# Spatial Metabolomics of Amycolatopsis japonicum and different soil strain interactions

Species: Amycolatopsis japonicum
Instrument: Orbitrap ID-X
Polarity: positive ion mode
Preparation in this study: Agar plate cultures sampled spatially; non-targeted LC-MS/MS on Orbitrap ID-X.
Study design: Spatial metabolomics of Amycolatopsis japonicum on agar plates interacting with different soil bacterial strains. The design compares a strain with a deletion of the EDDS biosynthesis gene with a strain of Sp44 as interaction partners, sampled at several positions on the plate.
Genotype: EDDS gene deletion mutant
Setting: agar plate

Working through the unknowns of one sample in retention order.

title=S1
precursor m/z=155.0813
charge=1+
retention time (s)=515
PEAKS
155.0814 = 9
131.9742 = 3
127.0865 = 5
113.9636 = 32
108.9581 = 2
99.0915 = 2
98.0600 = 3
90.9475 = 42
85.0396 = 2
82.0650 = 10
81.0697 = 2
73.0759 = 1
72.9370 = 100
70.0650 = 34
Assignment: Tentative composition C7H11N2O2+. Some main peaks are unassigned, so the spectrum may be mixed.

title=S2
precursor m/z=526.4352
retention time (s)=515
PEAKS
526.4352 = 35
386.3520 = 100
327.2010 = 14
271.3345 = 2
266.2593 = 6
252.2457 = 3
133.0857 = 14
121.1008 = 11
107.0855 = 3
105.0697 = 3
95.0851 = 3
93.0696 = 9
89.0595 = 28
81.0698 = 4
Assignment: Small ions: 133.0857 C6H13O3+, 121.1008 C9H13+, 93.0696 C7H9+, 89.0595 C4H9O2+. Often a marker: 89.0595 (polyethylene glycol unit); isomers are possible.

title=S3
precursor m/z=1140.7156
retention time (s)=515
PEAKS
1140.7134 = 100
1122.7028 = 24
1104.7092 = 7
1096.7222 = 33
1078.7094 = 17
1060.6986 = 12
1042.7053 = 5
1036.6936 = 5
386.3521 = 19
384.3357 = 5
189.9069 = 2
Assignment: Neutral losses: H2O to 1122.7028, CO2 to 1096.7222.

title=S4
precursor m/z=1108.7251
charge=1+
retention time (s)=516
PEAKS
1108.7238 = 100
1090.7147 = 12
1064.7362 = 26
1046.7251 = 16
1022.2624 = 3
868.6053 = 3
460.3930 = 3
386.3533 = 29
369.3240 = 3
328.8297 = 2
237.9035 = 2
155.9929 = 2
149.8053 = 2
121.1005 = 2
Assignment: Neutral losses: H2O to 1090.7147. Small ions: 121.1005 C9H13+.

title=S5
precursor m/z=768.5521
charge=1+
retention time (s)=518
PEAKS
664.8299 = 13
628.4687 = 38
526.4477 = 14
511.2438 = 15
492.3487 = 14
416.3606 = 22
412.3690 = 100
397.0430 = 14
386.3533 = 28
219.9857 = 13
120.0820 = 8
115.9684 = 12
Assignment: Tentatively the lipid PE 36:1 (C41H80NO8P, [M+Na]+). A better scan would help confirm this. (p = 0.68)

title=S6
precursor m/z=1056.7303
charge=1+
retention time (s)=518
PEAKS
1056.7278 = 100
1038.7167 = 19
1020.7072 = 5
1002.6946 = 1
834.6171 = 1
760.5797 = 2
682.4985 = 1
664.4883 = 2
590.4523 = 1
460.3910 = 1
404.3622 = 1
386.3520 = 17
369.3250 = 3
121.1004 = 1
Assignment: Tentatively Amycin B, CNC(=N)NCCCC=CCCCC(C)CC(C)C1OC(=O)C(C)C(O)C=CC(C)C(O)CC(O)C(C)C(O)CCC(C)C(O)CC2(O)OC(CC(O)CC(O)CC(O)C(C)C(O)C=CC=CC1C)CC(O)C2O or a related isomer (C56H101N3O15, [M+H]+). (p = 0.52).
Ranked candidates for C56H101N3O15 [M+H]+: Amycin B, CNC(=N)NCCCC=CCCCC(C)CC(C)C1OC(=O)C(C)C(O)C=CC(C)C(O)CC(O)C(C)C(O)CCC(C)C(O)CC2(O)OC(CC(O)CC(O)CC(O)C(C)C(O)C=CC=CC1C)CC(O)C2O: 31%; CN=C(N)NCCCC=CCCCC(C)CC(C)C1OC(=O)C(C)C(O)C=CC(C)C(O)C(C)C(O)C(C)C(O)CCCC(O)CC2(O)OC(CC(O)CC(O)CC(O)C(C)C(O)C=CC=CC1C)CC(O)C2O: 14%; something else: 55%
Annotated peaks: 1056.7278 = C56H102N3O15+ (precursor); 1038.7167 = C56H100N3O14+; 1020.7072 = C56H98N3O13+; 1002.6946 = C56H96N3O12+; 834.6171 = C47H84N3O9+; 760.5797 = C44H78N3O7+; 682.4985 = C37H68N3O8+; 664.4883 = C37H66N3O7+; 590.4523 = C34H60N3O5+; 460.3910 = C33H50N+; 404.3622 = C25H46N3O+; 386.3520 = C25H44N3+; 369.3250 = C25H41N2+; 121.1004 = C9H13+

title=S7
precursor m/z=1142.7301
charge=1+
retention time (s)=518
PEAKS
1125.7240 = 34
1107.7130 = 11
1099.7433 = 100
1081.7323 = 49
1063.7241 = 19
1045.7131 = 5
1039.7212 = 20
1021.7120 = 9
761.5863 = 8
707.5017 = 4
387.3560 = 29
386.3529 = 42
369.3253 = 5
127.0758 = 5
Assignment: Likely formula C59H103N3O18 ([M+H]+, ion C59H104N3O18+). (p = 0.86).
Ranked candidates for C59H103N3O18 [M+H]+: Niphimycin, CNC(=N)NCCCC=CCCCC(C)CC(C)C1OC(=O)C(C)C(O)C=CC(C)C(O)CC(O)C(C)C(O)CCC(C)C(O)CC2(O)OC(CC(OC(=O)CC(=O)O)CC(O)CC(O)C(C)C(O)C=CC=CC1C)CC(O)C2O: 29%; niphimycin C, CN=C(N)NCCCC=CCCCC(C)CC(C)C1OC(=O)C(C)C(O)C=CC(C)C(O)CC(O)C(C)C(O)CCC(C)C(O)CC2(O)OC(CC(O)CC(OC(=O)CC(=O)O)CC(O)C(C)C(O)C=CC=CC1C)CC(O)C2O: 20%; Scopafungin, CC(CCCC=CCCCN(C)C(=N)N)CC(C)C1OC(=O)C(C)C(O)C=CC(C)C(O)C(C)C(O)C(C)C(O)CCCC(O)CC2(O)OC(CC(OC(=O)CC(=O)O)CC(O)CC(O)C(C)C(O)C=CC=CC1C)CC(O)C2O: 9%; CC(CCCC=CCCCN(C)C(=N)N)CC(C)C1OC(=O)C(C)C(O)C=CC(C)C(O)CC(O)C(C)C(O)CCC(C)C(O)CC2(O)OC(CC(OC(=O)CC(=O)O)CC(O)CC(O)C(C)C(O)C=CC=CC1C)CC(O)C2O: 5%; something else: 37%
Annotated peaks: 1125.7240 = C59H103N3O17+•; 1107.7130 = C59H101N3O16+•; 1081.7323 = C58H103N3O15+•; 1045.7131 = C55H101N2O16+; 1021.7120 = C53H101N2O16+; 761.5863 = C41H81N2O10+; 707.5017 = C36H71N2O11+; 387.3560 = C22H47N2O3+; 386.3529 = C25H44N3+; 369.3253 = C25H41N2+; 127.0758 = C7H11O2+

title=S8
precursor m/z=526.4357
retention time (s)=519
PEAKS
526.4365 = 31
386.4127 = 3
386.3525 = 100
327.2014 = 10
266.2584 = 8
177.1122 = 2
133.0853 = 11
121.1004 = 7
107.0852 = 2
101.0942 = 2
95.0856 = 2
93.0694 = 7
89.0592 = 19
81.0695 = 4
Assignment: Small ions: 133.0853 C6H13O3+, 121.1004 C9H13+, 93.0694 C7H9+, 89.0592 C4H9O2+. Often a marker: 89.0592 (polyethylene glycol unit); isomers are possible.

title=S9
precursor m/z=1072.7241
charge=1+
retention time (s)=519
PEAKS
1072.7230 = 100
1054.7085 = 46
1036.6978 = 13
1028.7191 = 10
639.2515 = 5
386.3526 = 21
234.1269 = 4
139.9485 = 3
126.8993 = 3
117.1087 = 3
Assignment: Neutral losses: H2O to 1054.7085, 2 H2O to 1036.6978.

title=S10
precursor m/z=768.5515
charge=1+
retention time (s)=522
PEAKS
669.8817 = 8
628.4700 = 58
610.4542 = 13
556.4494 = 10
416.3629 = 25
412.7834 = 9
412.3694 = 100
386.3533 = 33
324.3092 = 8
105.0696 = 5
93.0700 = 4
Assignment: Tentatively the lipid PE 36:1 (C41H80NO8P, [M+Na]+). A better scan would help confirm this. (p = 0.69).
Annotated peaks: 628.4700 = C35H67NO6P+; 610.4542 = C33H66NNaO5P+; 556.4494 = C32H63NO4P+; 105.0696 = C8H9+; 93.0700 = C7H9+

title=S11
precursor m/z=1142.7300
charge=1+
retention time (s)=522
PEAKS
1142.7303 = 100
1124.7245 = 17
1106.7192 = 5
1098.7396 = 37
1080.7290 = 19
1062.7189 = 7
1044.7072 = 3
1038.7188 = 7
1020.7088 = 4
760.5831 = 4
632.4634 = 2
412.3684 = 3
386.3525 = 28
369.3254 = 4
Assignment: Tentatively Niphimycin, CNC(=N)NCCCC=CCCCC(C)CC(C)C1OC(=O)C(C)C(O)C=CC(C)C(O)CC(O)C(C)C(O)CCC(C)C(O)CC2(O)OC(CC(OC(=O)CC(=O)O)CC(O)CC(O)C(C)C(O)C=CC=CC1C)CC(O)C2O or a related isomer (C59H103N3O18, [M+H]+). (p = 0.51).
Ranked candidates for C59H103N3O18 [M+H]+: Niphimycin, CNC(=N)NCCCC=CCCCC(C)CC(C)C1OC(=O)C(C)C(O)C=CC(C)C(O)CC(O)C(C)C(O)CCC(C)C(O)CC2(O)OC(CC(OC(=O)CC(=O)O)CC(O)CC(O)C(C)C(O)C=CC=CC1C)CC(O)C2O: 24%; Scopafungin, CC(CCCC=CCCCN(C)C(=N)N)CC(C)C1OC(=O)C(C)C(O)C=CC(C)C(O)C(C)C(O)C(C)C(O)CCCC(O)CC2(O)OC(CC(OC(=O)CC(=O)O)CC(O)CC(O)C(C)C(O)C=CC=CC1C)CC(O)C2O: 19%; niphimycin C, CN=C(N)NCCCC=CCCCC(C)CC(C)C1OC(=O)C(C)C(O)C=CC(C)C(O)CC(O)C(C)C(O)CCC(C)C(O)CC2(O)OC(CC(O)CC(OC(=O)CC(=O)O)CC(O)C(C)C(O)C=CC=CC1C)CC(O)C2O: 13%; something else: 44%
Annotated peaks: 1142.7303 = C59H104N3O18+ (precursor); 1098.7396 = C58H104N3O16+; 1080.7290 = C58H102N3O15+; 1062.7189 = C58H100N3O14+; 1044.7072 = C58H98N3O13+; 1038.7188 = C56H100N3O14+; 760.5831 = C44H78N3O7+; 412.3684 = C27H46N3+; 386.3525 = C25H44N3+; 369.3254 = C25H41N2+

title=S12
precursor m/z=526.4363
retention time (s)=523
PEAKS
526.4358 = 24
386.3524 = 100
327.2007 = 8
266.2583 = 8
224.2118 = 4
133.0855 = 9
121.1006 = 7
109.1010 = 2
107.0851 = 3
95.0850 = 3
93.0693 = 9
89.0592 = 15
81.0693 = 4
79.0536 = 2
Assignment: Small ions: 133.0855 C6H13O3+, 121.1006 C9H13+, 93.0693 C7H9+, 89.0592 C4H9O2+. Candidate ion formulas, none certain: C33H56N3O2+ (88% of fragment height).

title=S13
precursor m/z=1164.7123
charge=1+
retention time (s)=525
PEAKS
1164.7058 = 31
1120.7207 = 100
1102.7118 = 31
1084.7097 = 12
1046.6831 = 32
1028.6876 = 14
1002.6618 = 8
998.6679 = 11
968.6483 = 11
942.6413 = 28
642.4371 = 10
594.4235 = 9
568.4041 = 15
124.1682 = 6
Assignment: Tentatively Niphimycin, CNC(=N)NCCCC=CCCCC(C)CC(C)C1OC(=O)C(C)C(O)C=CC(C)C(O)CC(O)C(C)C(O)CCC(C)C(O)CC2(O)OC(CC(OC(=O)CC(=O)O)CC(O)CC(O)C(C)C(O)C=CC=CC1C)CC(O)C2O or a related isomer (C59H103N3O18, [M+Na]+). Class: Macrolides and analogues. (p = 0.52).
Ranked candidates for C59H103N3O18 [M+Na]+: Niphimycin, CNC(=N)NCCCC=CCCCC(C)CC(C)C1OC(=O)C(C)C(O)C=CC(C)C(O)CC(O)C(C)C(O)CCC(C)C(O)CC2(O)OC(CC(OC(=O)CC(=O)O)CC(O)CC(O)C(C)C(O)C=CC=CC1C)CC(O)C2O: 35%; niphimycin C, CN=C(N)NCCCC=CCCCC(C)CC(C)C1OC(=O)C(C)C(O)C=CC(C)C(O)CC(O)C(C)C(O)CCC(C)C(O)CC2(O)OC(CC(O)CC(OC(=O)CC(=O)O)CC(O)C(C)C(O)C=CC=CC1C)CC(O)C2O: 12%; Scopafungin, CC(CCCC=CCCCN(C)C(=N)N)CC(C)C1OC(=O)C(C)C(O)C=CC(C)C(O)C(C)C(O)C(C)C(O)CCCC(O)CC2(O)OC(CC(OC(=O)CC(=O)O)CC(O)CC(O)C(C)C(O)C=CC=CC1C)CC(O)C2O: 8%; CN=C(N)NCCCC=CCCCC(C)CC(C)C1OC(=O)C(C)C(O)C=CC(C)C(O)C(C)C(O)C(C)C(O)CCCC(O)CC2(O)OC(CC(OC(=O)CC(=O)O)CC(O)CC(O)C(C)C(O)C=CC=CC1C)CC(O)C2O: 4%; something else: 41%
Annotated peaks: 1164.7058 = C59H103N3NaO18+ (precursor); 1120.7207 = C58H103N3NaO16+; 1102.7118 = C58H101N3NaO15+; 1028.6876 = C55H98NO16+

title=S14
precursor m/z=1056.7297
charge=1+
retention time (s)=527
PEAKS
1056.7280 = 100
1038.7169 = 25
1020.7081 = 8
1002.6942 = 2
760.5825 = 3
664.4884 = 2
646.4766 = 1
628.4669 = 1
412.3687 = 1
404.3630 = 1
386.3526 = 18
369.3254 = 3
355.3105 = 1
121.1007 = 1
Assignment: Tentatively Amycin B, CNC(=N)NCCCC=CCCCC(C)CC(C)C1OC(=O)C(C)C(O)C=CC(C)C(O)CC(O)C(C)C(O)CCC(C)C(O)CC2(O)OC(CC(O)CC(O)CC(O)C(C)C(O)C=CC=CC1C)CC(O)C2O or a related isomer (C56H101N3O15, [M+H]+). (p = 0.52).
Ranked candidates for C56H101N3O15 [M+H]+: Amycin B, CNC(=N)NCCCC=CCCCC(C)CC(C)C1OC(=O)C(C)C(O)C=CC(C)C(O)CC(O)C(C)C(O)CCC(C)C(O)CC2(O)OC(CC(O)CC(O)CC(O)C(C)C(O)C=CC=CC1C)CC(O)C2O: 31%; CN=C(N)NCCCC=CCCCC(C)CC(C)C1OC(=O)C(C)C(O)C=CC(C)C(O)C(C)C(O)C(C)C(O)CCCC(O)CC2(O)OC(CC(O)CC(O)CC(O)C(C)C(O)C=CC=CC1C)CC(O)C2O: 14%; something else: 55%
Annotated peaks: 1056.7280 = C56H102N3O15+ (precursor); 1038.7169 = C56H100N3O14+; 1020.7081 = C56H98N3O13+; 760.5825 = C44H78N3O7+; 664.4884 = C37H66N3O7+; 646.4766 = C37H64N3O6+; 628.4669 = C37H62N3O5+; 412.3687 = C27H46N3+; 404.3630 = C25H46N3O+; 386.3526 = C25H44N3+; 369.3254 = C25H41N2+; 355.3105 = C24H39N2+; 121.1007 = C9H13+

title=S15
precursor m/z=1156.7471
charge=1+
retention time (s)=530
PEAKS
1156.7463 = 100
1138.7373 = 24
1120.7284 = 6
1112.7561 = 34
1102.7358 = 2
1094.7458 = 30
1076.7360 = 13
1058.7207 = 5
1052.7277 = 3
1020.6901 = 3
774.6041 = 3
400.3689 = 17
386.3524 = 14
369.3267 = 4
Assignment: Tentatively N'-Methylniphimycin, CN=C(NC)NCCCC=CCCCC(C)CC(C)C1OC(=O)C(C)C(O)C=CC(C)C(O)CC(O)C(C)C(O)CCC(C)C(O)CC2(O)OC(CC(OC(=O)CC(=O)O)CC(O)CC(O)C(C)C(O)C=CC=CC1C)CC(O)C2O or a related isomer (C60H105N3O18, [M+H]+). (p = 0.52).
Ranked candidates for C60H105N3O18 [M+H]+: 17-O-methylniphimycin, CN=C(N)NCCCC=CCCCC(C)CC(C)C1OC(=O)C(C)C(O)C=CC(C)C(O)CC(O)C(C)C(O)CCC(C)C(O)CC2(OC)OC(CC(OC(=O)CC(=O)O)CC(O)CC(O)C(C)C(O)C=CC=CC1C)CC(O)C2O: 19%; N'-Methylniphimycin, CN=C(NC)NCCCC=CCCCC(C)CC(C)C1OC(=O)C(C)C(O)C=CC(C)C(O)CC(O)C(C)C(O)CCC(C)C(O)CC2(O)OC(CC(OC(=O)CC(=O)O)CC(O)CC(O)C(C)C(O)C=CC=CC1C)CC(O)C2O: 16%; something else: 65%
Annotated peaks: 1156.7463 = C60H106N3O18+ (precursor); 1138.7373 = C60H104N3O17+; 1112.7561 = C59H106N3O16+; 1102.7358 = C57H104N3O17+; 1094.7458 = C59H104N3O15+; 1076.7360 = C59H102N3O14+; 1058.7207 = C59H100N3O13+; 774.6041 = C43H84NO10+; 386.3524 = C25H44N3+; 369.3267 = C25H41N2+
